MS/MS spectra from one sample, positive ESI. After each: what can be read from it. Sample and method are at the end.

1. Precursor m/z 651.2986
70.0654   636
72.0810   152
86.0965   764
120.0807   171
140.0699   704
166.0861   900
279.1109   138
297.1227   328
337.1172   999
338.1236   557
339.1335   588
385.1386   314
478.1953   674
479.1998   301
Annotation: Ion C34H43N4O9+, likely [M+H]+ of C34H42N4O9; structure open. This scan alone may not settle the call. Retention 177 s.

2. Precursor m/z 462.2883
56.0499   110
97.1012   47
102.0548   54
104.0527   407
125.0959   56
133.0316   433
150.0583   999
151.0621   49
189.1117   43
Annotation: Tentative composition C23H44NO6S+. Retention 176 s.

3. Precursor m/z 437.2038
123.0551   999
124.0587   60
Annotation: Ion C23H30N2NaO5+, likely [M+Na]+ of C23H30N2O5; structure open. Likely class: Phenols. Another ion of the same compound would help confirm this. Retention 177 s.

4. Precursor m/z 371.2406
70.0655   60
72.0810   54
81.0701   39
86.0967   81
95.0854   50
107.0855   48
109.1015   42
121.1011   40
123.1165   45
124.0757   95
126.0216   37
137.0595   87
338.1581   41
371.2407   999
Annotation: Low-mass fragments fit 124.0757 C7H10NO+, 86.0967 C5H12N+, 70.0655 C4H8N+. Possible markers: 86.0967 (leucine or isoleucine immonium), 70.0655 (proline immonium). No confident formula. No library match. Retention 177 s.

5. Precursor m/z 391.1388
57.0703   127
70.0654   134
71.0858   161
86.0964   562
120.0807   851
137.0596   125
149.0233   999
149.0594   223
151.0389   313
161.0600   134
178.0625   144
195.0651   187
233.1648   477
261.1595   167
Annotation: Low-mass fragments fit 120.0807 C8H10N+, 86.0964 C5H12N+, 71.0858 C5H11+. Possible markers: 120.0807 (phenylalanine immonium), 86.0964 (leucine or isoleucine immonium). No confident formula. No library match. Retention 176 s.

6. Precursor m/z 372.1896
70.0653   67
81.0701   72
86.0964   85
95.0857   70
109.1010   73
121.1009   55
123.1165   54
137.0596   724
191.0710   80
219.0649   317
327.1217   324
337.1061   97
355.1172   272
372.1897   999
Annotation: Ion C18H27N3NaO4+, likely [M+Na]+ of C18H27N3O4; structure open. Another ion of the same compound would help confirm this. Retention 176 s.

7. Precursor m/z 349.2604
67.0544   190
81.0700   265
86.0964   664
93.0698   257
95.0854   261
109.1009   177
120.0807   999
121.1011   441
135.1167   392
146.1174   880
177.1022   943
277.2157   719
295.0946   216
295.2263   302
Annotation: Low-mass fragments fit 121.1011 C9H13+, 120.0807 C8H10N+, 86.0964 C5H12N+. Possible markers: 120.0807 (phenylalanine immonium), 86.0964 (leucine or isoleucine immonium). No confident formula. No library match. Retention 176 s.

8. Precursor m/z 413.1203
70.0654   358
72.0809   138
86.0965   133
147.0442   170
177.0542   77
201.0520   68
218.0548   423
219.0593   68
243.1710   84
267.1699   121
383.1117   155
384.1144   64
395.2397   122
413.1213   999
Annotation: Low-mass fragments fit 86.0965 C5H12N+, 72.0809 C4H10N+, 70.0654 C4H8N+. Possible markers: 86.0965 (leucine or isoleucine immonium), 70.0654 (proline immonium). No confident formula. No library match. Retention 176 s.

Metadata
Source: Mus musculus
MS platform: Q Exactive
Material: feces
Method: C18 UHPLC, Q Exactive, positive mode
Strain: C57BL/6N
Project: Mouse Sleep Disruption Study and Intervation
Keywords: Sleep Disruption
MassIVE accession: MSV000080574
